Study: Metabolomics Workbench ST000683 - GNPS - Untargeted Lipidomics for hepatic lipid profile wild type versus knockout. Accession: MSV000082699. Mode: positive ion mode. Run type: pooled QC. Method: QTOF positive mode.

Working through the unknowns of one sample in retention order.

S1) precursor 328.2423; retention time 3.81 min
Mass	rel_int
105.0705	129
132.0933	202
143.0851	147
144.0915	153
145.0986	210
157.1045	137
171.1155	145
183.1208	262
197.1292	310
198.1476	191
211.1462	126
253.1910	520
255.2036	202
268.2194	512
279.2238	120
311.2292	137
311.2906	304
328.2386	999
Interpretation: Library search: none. No formula scored well. Low-mass fragments fit 105.0705 C8H9+.

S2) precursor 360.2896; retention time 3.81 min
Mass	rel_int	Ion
91.0557	40
105.0351	57
105.0681	36
119.0861	46	C9H11+
131.0857	69	C10H11+
133.1011	60	C10H13+
145.1020	61	C11H13+
147.1170	54	C11H15+
157.1020	38	C12H13+
159.1153	70
161.1315	45	C12H17+
163.0749	296	C10H11O2+
171.1149	37
273.1830	39
301.1432	95
343.1566	90
343.2637	120	C23H35O2+
360.2913	999	precursor
Interpretation: Ion formula probably C23H38NO2+.

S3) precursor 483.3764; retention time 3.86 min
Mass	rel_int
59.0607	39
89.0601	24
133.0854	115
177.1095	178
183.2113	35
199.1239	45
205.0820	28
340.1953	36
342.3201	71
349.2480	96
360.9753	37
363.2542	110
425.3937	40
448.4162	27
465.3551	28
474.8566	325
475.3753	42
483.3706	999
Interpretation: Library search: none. No formula scored well. Low-mass fragments fit 89.0601 C4H9O2+, 59.0607 C2H7N2+.

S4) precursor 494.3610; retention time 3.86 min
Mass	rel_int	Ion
88.1134	15
102.1275	33	C6H16N+
295.2014	14	C14H32O4P+
309.2477	13
322.3469	223	C22H44N+
340.3558	113	C22H46NO+
420.3249	25	C22H47NO4P+
476.2274	39
476.3498	95	C25H51NO5P+
494.3580	999	precursor
Interpretation: Probably LPE O-20:1, C25H52NO6P, as [M+H]+.

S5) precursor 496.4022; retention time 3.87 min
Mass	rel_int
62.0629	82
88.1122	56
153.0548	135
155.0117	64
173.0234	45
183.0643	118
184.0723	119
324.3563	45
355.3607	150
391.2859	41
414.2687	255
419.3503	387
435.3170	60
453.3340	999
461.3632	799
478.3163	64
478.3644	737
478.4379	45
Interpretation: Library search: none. No formula scored well. Mass differences fit H2O + NH3 to 461.3632. Low-mass fragments fit 88.1122 C5H14N+.

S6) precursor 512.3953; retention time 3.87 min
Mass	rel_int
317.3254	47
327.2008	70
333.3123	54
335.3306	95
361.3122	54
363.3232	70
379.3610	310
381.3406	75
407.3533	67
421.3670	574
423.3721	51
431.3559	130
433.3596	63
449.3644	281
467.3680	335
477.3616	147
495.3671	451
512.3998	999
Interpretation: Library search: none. No formula scored well. Mass differences fit NH3 to 495.3671.

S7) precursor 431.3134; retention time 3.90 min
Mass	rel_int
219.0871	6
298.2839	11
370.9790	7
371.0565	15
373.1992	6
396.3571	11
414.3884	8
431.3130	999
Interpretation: Ion formula probably C25H44NaO4+. Another ion of the same compound would help confirm this.

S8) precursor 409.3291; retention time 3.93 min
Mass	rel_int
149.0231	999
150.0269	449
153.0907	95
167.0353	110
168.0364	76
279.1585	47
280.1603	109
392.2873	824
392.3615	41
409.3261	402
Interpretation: Ion formula probably C25H45O4+. Another ion of the same compound would help confirm this.

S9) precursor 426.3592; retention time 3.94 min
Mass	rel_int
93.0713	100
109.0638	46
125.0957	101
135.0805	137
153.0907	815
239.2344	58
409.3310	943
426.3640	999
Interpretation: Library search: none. Candidate ion formulas, none certain: C25H48NO4+ (score 0.90, explains 53%). Assuming C25H48NO4+: peaks explained: 409.3310 C25H45O4+, 153.0907 C9H13O2+, 135.0805 C9H11O+, 125.0957 C8H13O+, 109.0638 C7H9O+. Mass differences fit NH3 to 409.3310.

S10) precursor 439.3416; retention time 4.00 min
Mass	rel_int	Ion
95.0862	29	C7H11+
127.0749	36	C7H11O2+
135.1190	28
315.3049	106	C23H39+
317.3242	49
333.3174	257	C23H41O+
335.3252	51
351.3265	287	C23H43O2+
361.3097	92	C24H41O2+
379.1999	31
379.3174	64
393.3347	29	C25H45O3+
395.3488	65
398.2961	90
403.3420	38
421.3305	88	C26H45O4+
422.3298	30
439.3399	999	precursor
Interpretation: Ion C26H47O5+, likely [M+H]+ of C26H46O5; structure open.
Chance of each structure for C26H46O5 [M+H]+: CCCCCCCCCCCCCCCCCC=C1CC(CO)(COC(C)=O)OC1=O (0.46); something else (0.54)

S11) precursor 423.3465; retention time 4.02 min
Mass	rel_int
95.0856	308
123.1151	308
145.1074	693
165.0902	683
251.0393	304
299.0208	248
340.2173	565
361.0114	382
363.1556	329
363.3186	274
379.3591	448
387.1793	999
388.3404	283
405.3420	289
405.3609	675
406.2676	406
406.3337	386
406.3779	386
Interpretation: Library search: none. No formula scored well. Mass differences fit CO2 to 379.3591. Low-mass fragments fit 145.1074 C5H13N4O+, 95.0856 C7H11+.

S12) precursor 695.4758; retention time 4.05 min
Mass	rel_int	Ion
219.1729	773
242.1120	71	C10H16N3O4+
580.5354	544
635.1673	52
678.4471	375	C40H60N3O6+
695.4799	999	precursor
Interpretation: Ion formula probably C40H63N4O6+.

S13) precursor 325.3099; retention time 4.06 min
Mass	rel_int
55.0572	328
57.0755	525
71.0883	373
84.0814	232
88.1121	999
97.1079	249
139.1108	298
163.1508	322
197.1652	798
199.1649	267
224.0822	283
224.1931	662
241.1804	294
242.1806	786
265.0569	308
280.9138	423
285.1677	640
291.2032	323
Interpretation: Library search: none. No formula scored well. Low-mass fragments fit 88.1121 C5H14N+, 84.0814 C5H10N+.

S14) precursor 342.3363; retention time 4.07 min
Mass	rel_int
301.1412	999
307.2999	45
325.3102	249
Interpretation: Ion formula probably C21H44NO2+. The call may need more than this one scan. Some main peaks are unassigned, so the spectrum may be mixed.

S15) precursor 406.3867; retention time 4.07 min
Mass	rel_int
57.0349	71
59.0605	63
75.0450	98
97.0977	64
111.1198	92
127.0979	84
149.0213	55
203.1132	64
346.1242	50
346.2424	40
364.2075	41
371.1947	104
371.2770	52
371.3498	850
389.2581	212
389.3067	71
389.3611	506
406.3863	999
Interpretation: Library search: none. No formula scored well. Mass differences fit NH3 to 389.3611, H2O + NH3 to 371.3498. Low-mass fragments fit 75.0450 C3H7O2+, 59.0605 C2H7N2+.

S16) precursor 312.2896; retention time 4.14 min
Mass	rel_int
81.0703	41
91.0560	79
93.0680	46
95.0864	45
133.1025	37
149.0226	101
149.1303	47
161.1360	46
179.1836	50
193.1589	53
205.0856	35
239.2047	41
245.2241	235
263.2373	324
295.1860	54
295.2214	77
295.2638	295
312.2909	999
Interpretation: Ion formula probably C19H38NO2+. A better scan would help confirm this.

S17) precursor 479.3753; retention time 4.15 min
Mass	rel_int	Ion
88.1128	176
89.1152	36
151.0753	33	C9H11O2+
153.0540	82	C8H9O3+
165.0905	45	C10H13O2+
177.0903	21	C11H13O2+
191.1064	19	C12H15O2+
251.1642	27	C15H23O3+
265.1785	31	C16H25O3+
279.1952	51	C17H27O3+
293.2134	43
307.2257	40	C19H31O3+
321.2422	49	C20H33O3+
335.2595	46	C21H35O3+
391.3208	64	C25H43O3+
419.3504	310	C27H47O3+
461.3618	173	C29H49O4+
479.3761	999	precursor
Interpretation: Ion formula probably C29H51O5+. May be an in-source fragment.

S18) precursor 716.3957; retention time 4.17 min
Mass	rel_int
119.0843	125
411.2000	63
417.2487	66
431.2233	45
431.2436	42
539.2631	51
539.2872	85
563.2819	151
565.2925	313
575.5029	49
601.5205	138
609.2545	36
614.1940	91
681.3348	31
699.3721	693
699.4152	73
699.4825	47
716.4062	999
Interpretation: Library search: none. No formula scored well. Mass differences fit NH3 to 699.3721.

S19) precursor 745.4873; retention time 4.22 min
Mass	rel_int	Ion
163.1112	38	C11H15O+
219.1741	912	C15H23O+
728.4609	177	C44H62N3O6+
745.4915	999	precursor
Interpretation: Tentatively CC(C)(C)c1cc(Cn2c(=O)n(Cc3cc(C(C)(C)C)c(O)c(C(C)(C)C)c3)c(=O)n(Cc3cc(C(C)(C)C)c(O)c(C(C)(C)C)c3)c2=O)ccc1O (C44H61N3O6, [M+NH4]+). Class: Benzene and substituted derivatives.
Chance of each structure for C44H61N3O6 [M+NH4]+: CC(C)(C)c1cc(Cn2c(=O)n(Cc3cc(C(C)(C)C)c(O)c(C(C)(C)C)c3)c(=O)n(Cc3cc(C(C)(C)C)c(O)c(C(C)(C)C)c3)c2=O)ccc1O (0.67); something else (0.33)

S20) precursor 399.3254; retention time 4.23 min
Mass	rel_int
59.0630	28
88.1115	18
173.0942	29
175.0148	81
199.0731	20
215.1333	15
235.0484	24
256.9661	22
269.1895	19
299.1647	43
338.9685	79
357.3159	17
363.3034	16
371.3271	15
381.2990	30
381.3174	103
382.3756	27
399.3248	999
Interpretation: Ion formula C27H43O2+; adduct and structure open.

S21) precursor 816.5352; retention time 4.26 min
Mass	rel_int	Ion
184.0722	23	C5H15NO4P+
277.1790	23	C17H25O3+
615.4630	177
633.4802	7
675.5222	101	C41H71O7+
756.4820	89	C40H71NO10P+
758.5614	12
780.5356	8
798.5147	9
798.5464	10
816.5441	999	precursor
Interpretation: Ion formula probably C43H79NO11P+.

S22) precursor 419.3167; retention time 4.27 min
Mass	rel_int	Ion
57.0720	30
71.0872	114
85.0995	97
121.0277	30	C7H5O2+
127.1473	108	C9H19+
149.0225	583	C8H5O3+
167.0333	76	C8H7O4+
275.1656	156	C17H23O3+
293.1763	133	C17H25O4+
336.2236	68
384.3171	52
401.3323	39
402.3338	58
419.3143	999	precursor
Interpretation: [M+H]+ of C26H42O4; probably Diisononyl phthalate, CC(C)CCCCCCOC(=O)c1ccccc1C(=O)OCCCCCCC(C)C or a near isomer. Class: Benzene and substituted derivatives.
Chance of each structure for C26H42O4 [M+H]+: Diisononyl phthalate, CC(C)CCCCCCOC(=O)c1ccccc1C(=O)OCCCCCCC(C)C (0.74); Bis(3,5,5-trimethylhexyl) phthalate, CC(CCOC(=O)c1ccccc1C(=O)OCCC(C)CC(C)(C)C)CC(C)(C)C (0.08); something else (0.18)

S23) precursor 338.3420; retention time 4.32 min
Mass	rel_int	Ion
55.0586	9
57.0727	10
59.0627	88
60.0643	18
60.0830	14
69.0719	18
83.0852	16	C6H11+
95.0859	10	C7H11+
97.1009	16	C7H13+
114.0917	9	C6H12NO+
121.1002	13	C9H13+
135.1170	19	C10H15+
149.1342	12
163.1474	11	C12H19+
256.2652	31	C16H34NO+
303.3041	66	C22H39+
321.3149	126	C22H41O+
338.3412	999	precursor
Interpretation: A weak lead: FA 22:1 amide, C22H43NO, [M+H]+.

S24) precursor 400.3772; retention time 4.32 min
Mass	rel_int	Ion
71.0875	9
88.1130	129	C5H14N+
98.0995	28
116.1067	48	C6H14NO+
134.1180	10	C6H16NO2+
175.0155	11
267.2695	11	C18H35O+
282.2770	20
300.1671	12
300.2903	19	C18H38NO2+
311.2972	26
325.3056	73
333.3286	14
341.0951	9
382.3615	12
383.3276	10
383.3560	33
400.3794	999	precursor
Interpretation: Ion formula probably C24H50NO3+. A better scan would help confirm this.

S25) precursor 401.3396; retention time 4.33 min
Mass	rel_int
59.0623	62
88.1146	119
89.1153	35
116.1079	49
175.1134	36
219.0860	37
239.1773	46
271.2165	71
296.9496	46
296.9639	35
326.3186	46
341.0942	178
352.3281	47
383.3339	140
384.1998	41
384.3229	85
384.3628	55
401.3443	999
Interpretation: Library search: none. No formula scored well. Low-mass fragments fit 116.1079 C6H14NO+.
